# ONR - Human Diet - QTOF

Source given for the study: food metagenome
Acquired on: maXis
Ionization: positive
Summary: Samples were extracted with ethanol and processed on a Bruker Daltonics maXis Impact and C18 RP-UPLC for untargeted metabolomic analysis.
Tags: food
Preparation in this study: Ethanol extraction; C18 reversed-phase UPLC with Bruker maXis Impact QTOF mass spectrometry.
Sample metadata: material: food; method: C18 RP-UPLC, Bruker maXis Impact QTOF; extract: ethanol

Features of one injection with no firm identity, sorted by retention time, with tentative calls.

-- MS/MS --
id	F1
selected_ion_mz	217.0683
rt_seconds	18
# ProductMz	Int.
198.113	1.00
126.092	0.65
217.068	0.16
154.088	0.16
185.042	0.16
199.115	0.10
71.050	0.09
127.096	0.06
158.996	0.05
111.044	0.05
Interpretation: Best ion formula, uncertain: C7H14NaO6+. The call may need more than this one scan. Much of the strong signal is not assigned to this ion.

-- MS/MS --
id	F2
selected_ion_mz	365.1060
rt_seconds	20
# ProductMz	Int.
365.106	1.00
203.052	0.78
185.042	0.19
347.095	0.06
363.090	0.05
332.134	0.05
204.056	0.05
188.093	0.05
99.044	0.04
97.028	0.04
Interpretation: Likely formula C12H22O11 ([M+Na]+, ion C12H22NaO11+).
Peak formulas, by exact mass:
- m/z 97.028 C5H5O2+
- m/z 99.044 C5H7O2+
- m/z 185.042 C6H10NaO5+ (loss of C6H12O6)
- m/z 203.052 C6H12NaO6+ (loss of C6H10O5)
- m/z 347.095 C12H20NaO10+ (loss of H2O)
- m/z 365.106 C12H22NaO11+ precursor

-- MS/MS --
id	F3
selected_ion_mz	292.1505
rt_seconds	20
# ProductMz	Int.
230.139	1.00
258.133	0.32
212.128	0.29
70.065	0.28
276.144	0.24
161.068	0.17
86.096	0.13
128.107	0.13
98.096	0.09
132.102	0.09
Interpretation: Small ions: 132.102 C6H14NO2+, 128.107 C7H14NO+, 98.096 C6H12N+, 86.096 C5H12N+, 70.065 C4H8N+. Often a marker: 70.065 (proline immonium); isomers are possible.

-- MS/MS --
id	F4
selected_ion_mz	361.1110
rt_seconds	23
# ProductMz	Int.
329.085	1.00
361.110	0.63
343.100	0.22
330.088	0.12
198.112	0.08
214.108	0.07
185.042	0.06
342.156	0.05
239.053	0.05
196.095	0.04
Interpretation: Likely formula C13H22O10 ([M+Na]+, ion C13H22NaO10+).
Peak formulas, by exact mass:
- m/z 185.042 C6H10NaO5+ (loss of C7H12O5)
- m/z 239.053 C9H12NaO6+ (loss of C4H10O4)
- m/z 329.085 C12H18NaO9+ (loss of CH4O)
- m/z 343.100 C13H20NaO9+ (loss of H2O)
- m/z 361.110 C13H22NaO10+ precursor

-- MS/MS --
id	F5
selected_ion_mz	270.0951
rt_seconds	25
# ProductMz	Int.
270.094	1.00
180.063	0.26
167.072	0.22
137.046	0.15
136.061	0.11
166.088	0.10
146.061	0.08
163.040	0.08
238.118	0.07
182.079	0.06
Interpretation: Not annotated.

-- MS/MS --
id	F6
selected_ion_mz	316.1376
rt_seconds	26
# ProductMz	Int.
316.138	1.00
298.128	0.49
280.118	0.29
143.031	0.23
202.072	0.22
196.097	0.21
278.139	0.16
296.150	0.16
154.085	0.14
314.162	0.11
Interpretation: The ion is C12H23NNaO7+. A better scan would help confirm this.

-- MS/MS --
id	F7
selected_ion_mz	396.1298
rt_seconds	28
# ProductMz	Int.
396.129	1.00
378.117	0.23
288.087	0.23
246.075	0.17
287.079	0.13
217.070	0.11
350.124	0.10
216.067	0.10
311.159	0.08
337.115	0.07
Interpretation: Precursor loses CH2O2 to 350.124, C6H12O6 to 216.067.

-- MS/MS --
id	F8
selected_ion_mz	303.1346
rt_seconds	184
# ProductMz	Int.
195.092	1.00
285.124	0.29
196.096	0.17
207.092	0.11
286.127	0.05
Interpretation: Tentatively Aspergillspin B, OCC(O)C(O)CC(O)c1nccc2c1[nH]c1ccccc12 (C16H18N2O4, [M+H]+). Class: Harmala alkaloids.
Chance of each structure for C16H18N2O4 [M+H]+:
- Aspergillspin B, OCC(O)C(O)CC(O)c1nccc2c1[nH]c1ccccc12, p=63%
- something else, p=37%
Peak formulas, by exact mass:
- m/z 195.092 C13H11N2+ (loss of C3H8O4)
- m/z 207.092 C14H11N2+ (loss of C2H8O4)
- m/z 285.124 C16H17N2O3+ (loss of H2O)

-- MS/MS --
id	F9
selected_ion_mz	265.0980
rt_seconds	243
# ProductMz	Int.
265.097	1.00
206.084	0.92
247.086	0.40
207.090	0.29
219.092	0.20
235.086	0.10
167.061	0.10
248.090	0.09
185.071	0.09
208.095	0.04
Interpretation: Likely Perlolyrine, OCc1ccc(-c2nccc3c2[nH]c2ccccc23)o1 (C16H12N2O2, [M+H]+).
Chance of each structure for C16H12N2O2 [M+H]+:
- Perlolyrine, OCc1ccc(-c2nccc3c2[nH]c2ccccc23)o1, p=74%
- something else, p=26%
Peak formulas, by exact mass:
- m/z 167.061 C11H7N2+ from *c1nccc2c1[nH]c1ccccc12
- m/z 185.071 C11H9N2O+ (loss of C5H4O)
- m/z 206.084 C14H10N2+•
- m/z 219.092 C15H11N2+ (loss of CH2O2)
- m/z 235.086 C15H11N2O+ (loss of CH2O)
- m/z 247.086 C16H11N2O+ (loss of H2O)
- m/z 265.097 C16H13N2O2+ precursor

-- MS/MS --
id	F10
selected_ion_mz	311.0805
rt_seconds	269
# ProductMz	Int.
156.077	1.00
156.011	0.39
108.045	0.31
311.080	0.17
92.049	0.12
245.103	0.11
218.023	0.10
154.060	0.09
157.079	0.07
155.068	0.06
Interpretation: Likely Sulfadimethoxine, COc1cc(NS(=O)(=O)c2ccc(N)cc2)nc(OC)n1 (C12H14N4O4S, [M+H]+). Class: Benzene and substituted derivatives.
Chance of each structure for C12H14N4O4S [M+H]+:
- Sulfadimethoxine, COc1cc(NS(=O)(=O)c2ccc(N)cc2)nc(OC)n1, p=79%
- sulphamoprine, COc1cc(OC)nc(NS(=O)(=O)c2ccc(N)cc2)n1, p=9%
- Sulfadoxine, COc1ncnc(NS(=O)(=O)c2ccc(N)cc2)c1OC, p=5%
- something else, p=7%
Peak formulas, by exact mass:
- m/z 92.049 C6H6N+ from *c1ccc(N)cc1
- m/z 108.045 C6H6NO+
- m/z 154.060 C6H8N3O2+ from *Nc1cc(OC)nc(OC)n1
- m/z 156.011 C6H6NO2S+ from *S(=O)(=O)c1ccc(N)cc1
- m/z 156.077 C6H10N3O2+ from *Nc1cc(OC)nc(OC)n1
- m/z 218.023 C6H8N3O4S+ from *S(=O)(=O)Nc1cc(OC)nc(OC)n1
- m/z 245.103 C12H13N4O2+ (loss of H2O2S)
- m/z 311.080 C12H15N4O4S+ precursor

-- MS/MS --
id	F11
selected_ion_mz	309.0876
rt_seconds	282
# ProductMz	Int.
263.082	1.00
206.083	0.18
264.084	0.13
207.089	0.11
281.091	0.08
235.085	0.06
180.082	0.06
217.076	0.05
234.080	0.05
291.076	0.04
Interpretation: Likely Flazin, O=C(O)c1cc2c([nH]c3ccccc32)c(-c2ccc(CO)o2)n1 (C17H12N2O4, [M+H]+). Class: Harmala alkaloids.
Chance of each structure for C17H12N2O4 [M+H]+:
- Flazin, O=C(O)c1cc2c([nH]c3ccccc32)c(-c2ccc(CO)o2)n1, p=81%
- something else, p=19%
Peak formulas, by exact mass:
- m/z 180.082 C13H10N+ (loss of C4H3NO4)
- m/z 206.083 C14H10N2+•
- m/z 217.076 C15H9N2+ (loss of C2H4O4)
- m/z 263.082 C16H11N2O2+ (loss of CH2O2)
- m/z 281.091 C16H13N2O3+ (loss of CO)
- m/z 291.076 C17H11N2O3+ (loss of H2O)

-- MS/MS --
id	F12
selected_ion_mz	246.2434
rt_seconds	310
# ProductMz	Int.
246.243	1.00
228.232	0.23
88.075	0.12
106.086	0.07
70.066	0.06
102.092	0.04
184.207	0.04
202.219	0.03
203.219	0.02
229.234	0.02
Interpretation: Likely formula C14H31NO2 ([M+H]+, ion C14H32NO2+). A better scan would help confirm this.
Chance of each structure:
- 2-[decyl(2-hydroxyethyl)amino]ethanol, CCCCCCCCCCN(CCO)CCO as [M+H]+, p=30%
- Myristic acid, CCCCCCCCCCCCCC(=O)O as [M+NH4]+, p=8%
- something else, p=62%
Peak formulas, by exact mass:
- m/z 88.075 C4H10NO+ (loss of C10H22O)
- m/z 102.092 C5H12NO+ (loss of C9H20O)
- m/z 106.086 C4H12NO2+ (loss of C10H20)
- m/z 184.207 C12H26N+ (loss of C2H6O2)
- m/z 228.232 C14H30NO+ (loss of H2O)
- m/z 246.243 C14H32NO2+ precursor

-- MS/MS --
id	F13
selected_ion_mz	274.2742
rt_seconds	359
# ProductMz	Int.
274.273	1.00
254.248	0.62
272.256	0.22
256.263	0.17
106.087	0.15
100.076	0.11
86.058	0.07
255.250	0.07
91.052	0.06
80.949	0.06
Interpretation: The ion is C16H36NO2+.

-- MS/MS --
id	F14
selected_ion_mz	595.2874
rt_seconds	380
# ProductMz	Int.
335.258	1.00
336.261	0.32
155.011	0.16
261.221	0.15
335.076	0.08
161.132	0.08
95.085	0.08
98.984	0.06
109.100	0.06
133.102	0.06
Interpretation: Likely the lipid LPI 18:3 (C27H47O12P, [M+H]+).
Peak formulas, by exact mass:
- m/z 95.085 C7H11+
- m/z 98.984 H4O4P+
- m/z 155.011 C3H8O5P+
- m/z 161.132 C12H17+
- m/z 261.221 C18H29O+
- m/z 335.258 C21H35O3+

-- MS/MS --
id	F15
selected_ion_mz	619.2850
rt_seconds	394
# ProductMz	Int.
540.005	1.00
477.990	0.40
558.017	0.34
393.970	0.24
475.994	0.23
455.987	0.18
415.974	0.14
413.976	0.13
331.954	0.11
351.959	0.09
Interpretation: The ion is C27H49NaO12P+. A better scan would help confirm this. Much of the strong signal is not assigned to this ion.

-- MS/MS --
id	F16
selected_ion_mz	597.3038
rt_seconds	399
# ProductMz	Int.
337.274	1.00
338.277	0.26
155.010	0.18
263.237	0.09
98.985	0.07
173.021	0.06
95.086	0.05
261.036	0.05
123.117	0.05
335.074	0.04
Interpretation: A weak lead: LPI 18:2, C27H49O12P, [M+H]+.
Peak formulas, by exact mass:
- m/z 95.086 C7H11+
- m/z 98.985 H4O4P+
- m/z 123.117 C9H15+
- m/z 155.010 C3H8O5P+
- m/z 173.021 C3H10O6P+
- m/z 261.036 C6H14O9P+
- m/z 263.237 C18H31O+
- m/z 335.074 C9H20O11P+
- m/z 337.274 C21H37O3+

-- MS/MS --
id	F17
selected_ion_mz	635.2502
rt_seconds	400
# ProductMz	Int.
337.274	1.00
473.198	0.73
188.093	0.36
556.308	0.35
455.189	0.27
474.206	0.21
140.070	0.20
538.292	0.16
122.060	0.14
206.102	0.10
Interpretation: Precursor loses C6H10O5 to 473.198. Small ions: 122.060 C7H8NO+.

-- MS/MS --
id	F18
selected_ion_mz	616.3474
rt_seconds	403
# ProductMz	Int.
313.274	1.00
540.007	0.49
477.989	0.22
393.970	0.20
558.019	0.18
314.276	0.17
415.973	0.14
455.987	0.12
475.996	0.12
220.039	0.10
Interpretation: Likely formula C27H54NO12P ([M+H]+, ion C27H55NO12P+). Much of the strong signal is not assigned to this ion.

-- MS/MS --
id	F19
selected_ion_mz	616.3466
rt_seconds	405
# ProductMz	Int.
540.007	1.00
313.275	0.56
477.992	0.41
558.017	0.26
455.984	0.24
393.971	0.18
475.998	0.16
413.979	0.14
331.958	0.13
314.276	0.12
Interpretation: The ion is C27H55NO12P+. Much of the strong signal is not assigned to this ion.

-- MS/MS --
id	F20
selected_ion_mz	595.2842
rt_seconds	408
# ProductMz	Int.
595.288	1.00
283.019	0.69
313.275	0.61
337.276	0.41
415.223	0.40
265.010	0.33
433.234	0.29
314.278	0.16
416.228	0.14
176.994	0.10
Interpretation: Likely the lipid LPI 16:0 (C25H49O12P, [M+Na]+).
Peak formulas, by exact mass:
- m/z 283.019 C6H13NaO9P+
- m/z 313.275 C19H37O3+
- m/z 415.223 C19H37NaO6P+ (loss of C6H12O6)
- m/z 595.288 C25H49NaO12P+ precursor

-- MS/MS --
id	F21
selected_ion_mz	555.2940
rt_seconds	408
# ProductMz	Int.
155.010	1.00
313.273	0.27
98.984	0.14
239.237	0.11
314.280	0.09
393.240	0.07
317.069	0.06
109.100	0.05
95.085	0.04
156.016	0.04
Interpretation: Likely the lipid LPI 16:0 (C25H49O12P, [M+H-H2O]+).
Peak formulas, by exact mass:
- m/z 95.085 C7H11+
- m/z 98.984 H4O4P+
- m/z 109.100 C8H13+
- m/z 155.010 C3H8O5P+
- m/z 239.237 C16H31O+
- m/z 313.273 C19H37O3+
- m/z 393.240 C19H38O6P+ (loss of C6H10O5)

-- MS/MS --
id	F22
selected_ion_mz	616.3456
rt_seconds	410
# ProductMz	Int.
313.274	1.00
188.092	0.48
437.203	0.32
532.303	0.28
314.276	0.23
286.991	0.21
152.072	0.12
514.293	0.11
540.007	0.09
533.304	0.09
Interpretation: Likely formula C27H54NO12P ([M+H]+, ion C27H55NO12P+). Class: Glycerophospholipids.
Chance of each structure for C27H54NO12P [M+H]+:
- CCCCCCCCCCCCCCCC(=O)OCC(O)COP(=O)(O)OCCNCC1(O)OCC(O)C(O)C1O, p=41%
- CCCCCCCCCCCCCCCC(=O)OC(CO)COP(=O)(O)OCCNCC1(O)OCC(O)C(O)C1O, p=13%
- something else, p=46%
Peak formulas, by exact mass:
- m/z 152.072 C8H10NO2+
- m/z 188.092 C8H14NO4+
- m/z 313.274 C19H37O3+
- m/z 514.293 C26H45NO7P+ (loss of CH10O5)
- m/z 532.303 C26H47NO8P+ (loss of CH8O4)

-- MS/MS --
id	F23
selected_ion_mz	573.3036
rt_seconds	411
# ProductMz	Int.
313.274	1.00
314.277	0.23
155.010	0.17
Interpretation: Likely the lipid LPI 16:0 (C25H49O12P, [M+H]+).
Peak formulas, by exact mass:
- m/z 155.010 C3H8O5P+
- m/z 313.274 C19H37O3+

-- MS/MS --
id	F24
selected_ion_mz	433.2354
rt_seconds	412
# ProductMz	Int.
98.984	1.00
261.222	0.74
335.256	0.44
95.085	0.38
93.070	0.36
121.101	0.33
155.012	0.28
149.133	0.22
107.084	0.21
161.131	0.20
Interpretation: Likely formula C21H37O7P ([M+H]+, ion C21H38O7P+). Class: Glycerophospholipids.
Peak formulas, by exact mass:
- m/z 93.070 C7H9+
- m/z 95.085 C7H11+
- m/z 98.984 H4O4P+
- m/z 121.101 C9H13+
- m/z 149.133 C11H17+
- m/z 261.222 C18H29O+ (loss of C3H9O6P)

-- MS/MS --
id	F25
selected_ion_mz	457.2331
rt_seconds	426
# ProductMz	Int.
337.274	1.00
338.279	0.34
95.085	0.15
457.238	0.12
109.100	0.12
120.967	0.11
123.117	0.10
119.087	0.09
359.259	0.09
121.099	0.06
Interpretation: The ion is C21H39NaO7P+. A better scan would help confirm this.

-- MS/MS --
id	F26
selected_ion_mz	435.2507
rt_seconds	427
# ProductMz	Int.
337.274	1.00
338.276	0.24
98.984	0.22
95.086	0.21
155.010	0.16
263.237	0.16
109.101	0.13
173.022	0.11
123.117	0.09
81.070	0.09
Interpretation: A weak lead: LPA 18:2, C21H39O7P, [M+H]+.
Peak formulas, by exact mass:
- m/z 81.070 C6H9+
- m/z 95.086 C7H11+
- m/z 98.984 H4O4P+
- m/z 109.101 C8H13+
- m/z 123.117 C9H15+
- m/z 155.010 C3H8O5P+
- m/z 263.237 C18H31O+ (loss of C3H9O6P)
- m/z 337.274 C21H37O3+ (loss of H3PO4)

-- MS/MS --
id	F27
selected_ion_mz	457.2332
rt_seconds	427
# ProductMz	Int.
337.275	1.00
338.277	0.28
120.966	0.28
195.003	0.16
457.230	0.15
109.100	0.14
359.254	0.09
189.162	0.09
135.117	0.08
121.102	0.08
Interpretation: The ion is C21H39NaO7P+. A better scan would help confirm this. Much of the strong signal is not assigned to this ion.

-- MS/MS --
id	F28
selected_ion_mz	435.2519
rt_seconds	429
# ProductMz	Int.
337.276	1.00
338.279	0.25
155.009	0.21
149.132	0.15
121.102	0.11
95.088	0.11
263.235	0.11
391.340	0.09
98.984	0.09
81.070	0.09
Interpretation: The ion is C21H40O7P+. This ion alone may not settle the call.

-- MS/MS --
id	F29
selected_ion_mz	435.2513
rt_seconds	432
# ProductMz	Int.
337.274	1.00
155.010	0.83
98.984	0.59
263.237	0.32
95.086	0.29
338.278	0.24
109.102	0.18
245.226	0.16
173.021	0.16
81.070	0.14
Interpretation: A weak lead: LPA 18:2, C21H39O7P, [M+H]+.
Peak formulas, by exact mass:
- m/z 81.070 C6H9+
- m/z 95.086 C7H11+
- m/z 98.984 H4O4P+
- m/z 109.102 C8H13+
- m/z 155.010 C3H8O5P+
- m/z 173.021 C3H10O6P+
- m/z 245.226 C18H29+ (loss of C3H11O7P)
- m/z 263.237 C18H31O+ (loss of C3H9O6P)
- m/z 337.274 C21H37O3+ (loss of H3PO4)

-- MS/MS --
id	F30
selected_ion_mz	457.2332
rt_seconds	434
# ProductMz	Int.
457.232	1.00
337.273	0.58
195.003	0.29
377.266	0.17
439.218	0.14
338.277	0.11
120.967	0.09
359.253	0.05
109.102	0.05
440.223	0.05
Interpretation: The ion is C21H39NaO7P+.

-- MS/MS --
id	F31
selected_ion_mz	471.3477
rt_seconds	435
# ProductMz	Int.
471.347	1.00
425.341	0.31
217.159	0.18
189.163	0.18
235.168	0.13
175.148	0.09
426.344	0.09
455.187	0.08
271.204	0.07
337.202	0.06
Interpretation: The ion is C30H47O4+. A better scan would help confirm this.

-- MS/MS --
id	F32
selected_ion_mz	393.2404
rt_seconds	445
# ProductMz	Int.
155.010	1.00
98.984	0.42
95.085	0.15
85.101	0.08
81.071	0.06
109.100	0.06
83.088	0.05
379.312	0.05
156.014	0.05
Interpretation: The ion is C19H38O6P+.
Peak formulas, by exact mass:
- m/z 81.071 C6H9+
- m/z 85.101 C6H13+
- m/z 95.085 C7H11+
- m/z 98.984 H4O4P+
- m/z 155.010 C3H8O5P+

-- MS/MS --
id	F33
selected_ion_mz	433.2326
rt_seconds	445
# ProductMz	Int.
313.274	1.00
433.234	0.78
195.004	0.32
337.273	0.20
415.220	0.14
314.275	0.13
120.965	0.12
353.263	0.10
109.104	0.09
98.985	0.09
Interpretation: The ion is C19H39NaO7P+.

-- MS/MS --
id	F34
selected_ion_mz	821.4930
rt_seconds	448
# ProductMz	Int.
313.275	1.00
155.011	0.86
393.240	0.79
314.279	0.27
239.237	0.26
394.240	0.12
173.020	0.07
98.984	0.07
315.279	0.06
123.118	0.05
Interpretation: Best ion formula, uncertain: C38H79O14P2+.
Peak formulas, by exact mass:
- m/z 98.984 H4O4P+
- m/z 123.118 C9H15+
- m/z 155.011 C3H8O5P+
- m/z 173.020 C3H10O6P+
- m/z 239.237 C16H31O+
- m/z 313.275 C19H37O3+
- m/z 393.240 C19H38O6P+
